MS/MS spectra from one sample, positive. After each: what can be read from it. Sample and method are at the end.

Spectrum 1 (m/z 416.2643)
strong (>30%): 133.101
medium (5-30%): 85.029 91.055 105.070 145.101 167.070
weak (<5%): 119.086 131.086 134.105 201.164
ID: Ion formula probably C21H38NO7+. CE 27.5.
Fragment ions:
  85.029 = C4H5O2+
  91.055 = C7H7+
  105.070 = C8H9+
  119.086 = C9H11+
  131.086 = C10H11+
  133.101 = C10H13+
  145.101 = C11H13+
  167.070 = C9H11O3+
  201.164 = C15H21+

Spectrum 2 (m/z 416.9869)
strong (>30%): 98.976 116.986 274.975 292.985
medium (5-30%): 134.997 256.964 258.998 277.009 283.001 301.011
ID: Likely calcium adduct ion: CaC15H9N2O10+. CE 27.5.

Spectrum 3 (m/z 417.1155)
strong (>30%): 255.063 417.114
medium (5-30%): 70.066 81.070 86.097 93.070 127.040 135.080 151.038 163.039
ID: Mass differences fit C6H10O5 to 255.063. By mass alone: 135.080 C9H11O+, 127.040 C6H7O3+, 93.070 C7H9+, 81.070 C6H9+. Formula: undetermined. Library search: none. CE 27.5.

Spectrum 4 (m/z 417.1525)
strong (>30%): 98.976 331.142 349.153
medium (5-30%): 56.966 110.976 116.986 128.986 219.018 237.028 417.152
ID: Likely calcium adduct ion: CaC13H31NO11+. CE 27.5.

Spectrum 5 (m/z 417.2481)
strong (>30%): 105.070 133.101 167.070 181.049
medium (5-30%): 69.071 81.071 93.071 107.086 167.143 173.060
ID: Likely formula C21H36O8 ([M+H]+, ion C21H37O8+). CE 27.5.
Fragment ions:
  69.071 = C5H9+
  81.071 = C6H9+
  93.071 = C7H9+
  105.070 = C8H9+
  107.086 = C8H11+
  133.101 = C10H13+
  167.070 = C9H11O3+
  167.143 = C11H19O+
  173.060 = C11H9O2+
  181.049 = C9H9O4+

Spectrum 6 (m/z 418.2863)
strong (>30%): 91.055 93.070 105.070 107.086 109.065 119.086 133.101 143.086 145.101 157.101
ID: By mass alone: 157.101 C12H13+, 145.101 C11H13+, 143.086 C11H11+, 133.101 C10H13+, 119.086 C9H11+, 109.065 C7H9O+, 107.086 C8H11+, 105.070 C8H9+, 93.070 C7H9+, 91.055 C7H7+. Ranked ion formulas (unconfirmed): C27H36N3O+ 0.08. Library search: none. CE 27.5.

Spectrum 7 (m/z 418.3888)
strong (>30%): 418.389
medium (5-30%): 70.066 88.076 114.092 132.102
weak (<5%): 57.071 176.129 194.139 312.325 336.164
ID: Likely formula C24H52NO4 ([M]+, ion C24H52NO4+). CE 27.5.
Ranked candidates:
  CCCCCCCCCCCCCCCC[N+](CCO)(CCO)CCOCCO as [M]+ (in silico) (16%)
  CCCCCCCCCCCCCCCCN(CCOCCO)CCOCCO as [M+H]+ (8%)
  none of these (76%)
Fragment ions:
  57.071 = C4H9+
  70.066 = C4H8N+
  88.076 = C4H10NO+
  114.092 = C6H12NO+
  132.102 = C6H14NO2+
  176.129 = C8H18NO3+
  194.139 = C8H20NO4+
  418.389 = C24H52NO4+ (precursor)

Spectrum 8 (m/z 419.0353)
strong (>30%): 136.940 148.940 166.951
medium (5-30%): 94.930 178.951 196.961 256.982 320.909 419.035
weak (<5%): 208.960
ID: Reads as inorganic or metal-containing ion. CE 27.5.

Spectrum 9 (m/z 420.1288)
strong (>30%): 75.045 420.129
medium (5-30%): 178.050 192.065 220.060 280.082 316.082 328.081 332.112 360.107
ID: Likely formula C20H21NO9 ([M+H]+, ion C20H22NO9+). CE 27.5.
Ranked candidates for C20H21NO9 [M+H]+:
  COC1C2OC(=O)OC2C(Oc2ccc3cc(NC(C)=O)c(=O)oc3c2)OC1(C)C (14%)
  none of these (86%)
Fragment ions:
  75.045 = C3H7O2+
  178.050 = C9H8NO3+
  192.065 = C10H10NO3+
  220.060 = C11H10NO4+
  280.082 = C13H14NO6+
  316.082 = C16H14NO6+
  332.112 = C17H18NO6+ (C3H4O3 lost)
  420.129 = C20H22NO9+ (precursor)

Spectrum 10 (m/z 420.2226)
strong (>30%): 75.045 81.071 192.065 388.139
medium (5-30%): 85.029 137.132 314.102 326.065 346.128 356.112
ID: Ion formula probably C19H34NO9+. CE 27.5.
Fragment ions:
  75.045 = C3H7O2+
  81.071 = C6H9+
  85.029 = C4H5O2+
  137.132 = C10H17+
  192.065 = C10H10NO3+

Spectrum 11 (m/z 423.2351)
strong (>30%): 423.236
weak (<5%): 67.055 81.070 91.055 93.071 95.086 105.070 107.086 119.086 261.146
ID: Ion formula probably C21H36NaO7+. CE 27.5.
Fragment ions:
  67.055 = C5H7+
  81.070 = C6H9+
  91.055 = C7H7+
  93.071 = C7H9+
  95.086 = C7H11+
  105.070 = C8H9+
  107.086 = C8H11+
  119.086 = C9H11+
  261.146 = C14H22NaO3+
  423.236 = C21H36NaO7+ (precursor)

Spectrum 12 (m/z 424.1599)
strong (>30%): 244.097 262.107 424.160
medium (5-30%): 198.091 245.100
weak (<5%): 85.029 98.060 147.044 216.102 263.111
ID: Likely formula C20H25NO9 ([M+H]+, ion C20H26NO9+). CE 27.5.
Fragment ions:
  85.029 = C4H5O2+
  98.060 = C5H8NO+
  198.091 = C13H12NO+
  244.097 = C14H14NO3+
  262.107 = C14H16NO4+
  424.160 = C20H26NO9+ (precursor)

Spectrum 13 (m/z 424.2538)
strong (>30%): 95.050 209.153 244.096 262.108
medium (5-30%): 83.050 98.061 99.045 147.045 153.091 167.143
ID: Ion formula probably C19H38NO9+. CE 27.5.
Fragment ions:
  83.050 = C5H7O+
  95.050 = C6H7O+
  99.045 = C5H7O2+
  147.045 = C9H7O2+
  153.091 = C9H13O2+
  167.143 = C11H19O+
  209.153 = C13H21O2+

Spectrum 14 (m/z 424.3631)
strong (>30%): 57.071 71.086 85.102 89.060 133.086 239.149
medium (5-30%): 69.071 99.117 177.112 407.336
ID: Tentatively Laureth-5, CCCCCCCCCCCCOCCOCCOCCOCCOCCO or a related isomer (C22H46O6, [M+NH4]+). CE 27.5.
Ranked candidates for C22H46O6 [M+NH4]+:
  Laureth-5, CCCCCCCCCCCCOCCOCCOCCOCCOCCO (69%)
  CCCCCC(C)CCCCCOCCOCCOCCOCCOCCO (7%)
  CCCCCCCCC(C)CCOCCOCCOCCOCCOCCO (6%)
  CCCCCCC(C)CCCCOCCOCCOCCOCCOCCO (3%)
  none of these (15%)
Fragment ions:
  57.071 = C4H9+
  69.071 = C5H9+
  71.086 = C5H11+
  85.102 = C6H13+
  99.117 = C7H15+
  239.149 = C10H23O6+
  407.336 = C22H47O6+ (NH3 lost)

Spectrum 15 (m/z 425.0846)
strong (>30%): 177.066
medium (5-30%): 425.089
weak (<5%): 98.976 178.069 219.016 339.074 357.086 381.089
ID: Ranked ion formulas (unconfirmed): C12H24N2NaO9P2+ 0.14. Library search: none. CE 27.5.

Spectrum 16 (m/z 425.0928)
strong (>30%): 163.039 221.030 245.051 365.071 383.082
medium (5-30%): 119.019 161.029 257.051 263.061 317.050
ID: Mass differences fit C2H2O to 383.082, C2H4O2 to 365.071. Formula: undetermined. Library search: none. CE 27.5.

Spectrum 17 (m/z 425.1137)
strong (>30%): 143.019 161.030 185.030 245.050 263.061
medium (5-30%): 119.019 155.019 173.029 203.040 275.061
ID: Mass differences fit C6H10O5 to 263.061, C6H12O6 to 245.050. Ranked ion formulas (unconfirmed): C20H22N2NaO5S+ 0.10. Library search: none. CE 27.5.

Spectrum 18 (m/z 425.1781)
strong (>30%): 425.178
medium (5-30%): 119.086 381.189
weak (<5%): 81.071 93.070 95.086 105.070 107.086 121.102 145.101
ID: Mass differences fit CO2 to 381.189. By mass alone: 145.101 C11H13+, 121.102 C9H13+, 119.086 C9H11+, 107.086 C8H11+, 105.070 C8H9+, 95.086 C7H11+, 93.070 C7H9+. Formula: undetermined. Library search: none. CE 27.5.

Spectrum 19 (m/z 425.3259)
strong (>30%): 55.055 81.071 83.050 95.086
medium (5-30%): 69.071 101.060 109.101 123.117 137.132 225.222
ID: Likely formula C25H44O5 ([M+H]+, ion C25H45O5+). CE 27.5.
Fragment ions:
  55.055 = C4H7+
  69.071 = C5H9+
  81.071 = C6H9+
  83.050 = C5H7O+
  95.086 = C7H11+
  101.060 = C5H9O2+
  109.101 = C8H13+
  123.117 = C9H15+
  137.132 = C10H17+
  225.222 = C15H29O+

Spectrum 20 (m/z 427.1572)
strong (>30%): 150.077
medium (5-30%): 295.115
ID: Tentatively CC(O)C(NC(=O)N(C)c1ncnc2c1ncn2C1OC(CO)C(O)C1O)C(=O)O (C16H22N6O8, [M+H]+). Class: Purine nucleosides. CE 27.5.
Ranked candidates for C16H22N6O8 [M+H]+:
  CC(O)C(NC(=O)N(C)c1ncnc2c1ncn2C1OC(CO)C(O)C1O)C(=O)O (51%)
  none of these (49%)
Fragment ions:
  150.077 = C6H8N5+

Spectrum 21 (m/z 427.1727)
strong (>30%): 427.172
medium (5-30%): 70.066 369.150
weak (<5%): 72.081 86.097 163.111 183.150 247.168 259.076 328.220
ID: By mass alone: 86.097 C5H12N+, 72.081 C4H10N+. Formula: undetermined. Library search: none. CE 27.5.

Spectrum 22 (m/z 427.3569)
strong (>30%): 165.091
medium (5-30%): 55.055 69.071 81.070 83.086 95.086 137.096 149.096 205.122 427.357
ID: Likely formula C29H46O2 ([M+H]+, ion C29H47O2+). CE 27.5.
Ranked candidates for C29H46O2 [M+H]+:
  CC(C)=CCCC(C)=CCCC(C)CCCC1(C)CCc2c(C)c(O)c(C)c(C)c2O1 (49%)
  none of these (51%)
Fragment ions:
  55.055 = C4H7+
  69.071 = C5H9+
  81.070 = C6H9+
  83.086 = C6H11+
  95.086 = C7H11+
  137.096 = C9H13O+
  149.096 = C10H13O+
  165.091 = C10H13O2+
  205.122 = C13H17O2+
  427.357 = C29H47O2+ (precursor)

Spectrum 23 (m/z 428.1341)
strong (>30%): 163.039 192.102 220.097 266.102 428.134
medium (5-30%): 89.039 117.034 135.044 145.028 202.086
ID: Ion formula probably C22H22NO8+. CE 27.5.
Fragment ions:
  89.039 = C7H5+
  117.034 = C8H5O+
  135.044 = C8H7O2+
  145.028 = C9H5O2+
  163.039 = C9H7O3+
  192.102 = C11H14NO2+
  202.086 = C12H12NO2+
  220.097 = C12H14NO3+
  266.102 = C13H16NO5+
  428.134 = C22H22NO8+ (precursor)

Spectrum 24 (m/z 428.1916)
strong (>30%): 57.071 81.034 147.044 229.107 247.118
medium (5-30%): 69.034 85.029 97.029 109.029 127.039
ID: Tentatively CCC(C)C(=O)OCC1OC(OC(=O)C=Cc2ccc(O)cc2)C(O)C(O)C1O or a related isomer (C20H26O9, [M+NH4]+). CE 27.5.
Fragment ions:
  57.071 = C4H9+
  69.034 = C4H5O+
  81.034 = C5H5O+
  85.029 = C4H5O2+
  97.029 = C5H5O2+
  109.029 = C6H5O2+
  127.039 = C6H7O3+
  147.044 = C9H7O2+
  229.107 = C11H17O5+
  247.118 = C11H19O6+

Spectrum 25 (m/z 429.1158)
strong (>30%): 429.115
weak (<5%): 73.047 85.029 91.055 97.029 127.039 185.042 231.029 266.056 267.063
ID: [M+Na]+ of C20H22O9; probably tetrahydroxyl diphenylethylene-2-o-glucoside, OCC1OC(Oc2c(O)cc(O)cc2C=Cc2ccc(O)cc2)C(O)C(O)C1O or a near isomer. Class: Stilbenes. CE 27.5.
Ranked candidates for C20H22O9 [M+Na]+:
  tetrahydroxyl diphenylethylene-2-o-glucoside, OCC1OC(Oc2c(O)cc(O)cc2C=Cc2ccc(O)cc2)C(O)C(O)C1O (88%)
  none of these (12%)
Fragment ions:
  85.029 = C4H5O2+
  91.055 = C7H7+
  97.029 = C5H5O2+
  127.039 = C6H7O3+
  185.042 = C6H10NaO5+
  231.029 = C12H7O5+
  266.056 = C14H11NaO4+•
  267.063 = C14H12NaO4+
  429.115 = C20H22NaO9+ (precursor)

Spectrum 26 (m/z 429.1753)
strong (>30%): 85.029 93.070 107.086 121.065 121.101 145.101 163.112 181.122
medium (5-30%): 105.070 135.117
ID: Likely formula C20H28O10 ([M+H]+, ion C20H29O10+). CE 27.5.
Fragment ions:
  85.029 = C4H5O2+
  93.070 = C7H9+
  105.070 = C8H9+
  107.086 = C8H11+
  121.065 = C8H9O+
  121.101 = C9H13+
  135.117 = C10H15+
  145.101 = C11H13+
  163.112 = C11H15O+
  181.122 = C11H17O2+

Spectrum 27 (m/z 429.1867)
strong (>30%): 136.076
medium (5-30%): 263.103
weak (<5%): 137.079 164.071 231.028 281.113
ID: Ranked ion formulas (unconfirmed): C19H29N2O9+ 0.63. Under C19H29N2O9+: fragments: 263.103 C13H15N2O4+, 231.028 C12H7O5+, 136.076 C8H10NO+. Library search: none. CE 27.5.

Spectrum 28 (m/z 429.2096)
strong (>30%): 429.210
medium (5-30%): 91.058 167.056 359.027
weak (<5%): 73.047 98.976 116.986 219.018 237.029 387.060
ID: Formula: undetermined. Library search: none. CE 27.5.

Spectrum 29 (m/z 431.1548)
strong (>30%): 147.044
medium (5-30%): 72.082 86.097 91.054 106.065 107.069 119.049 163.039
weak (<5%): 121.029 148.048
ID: By mass alone: 106.065 C7H8N+, 91.054 C7H7+, 86.097 C5H12N+. Formula: undetermined. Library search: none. CE 27.5.

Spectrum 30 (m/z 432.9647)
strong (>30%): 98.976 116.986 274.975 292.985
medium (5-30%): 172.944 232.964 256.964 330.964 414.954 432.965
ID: Reads as inorganic or metal-containing ion. CE 27.5.
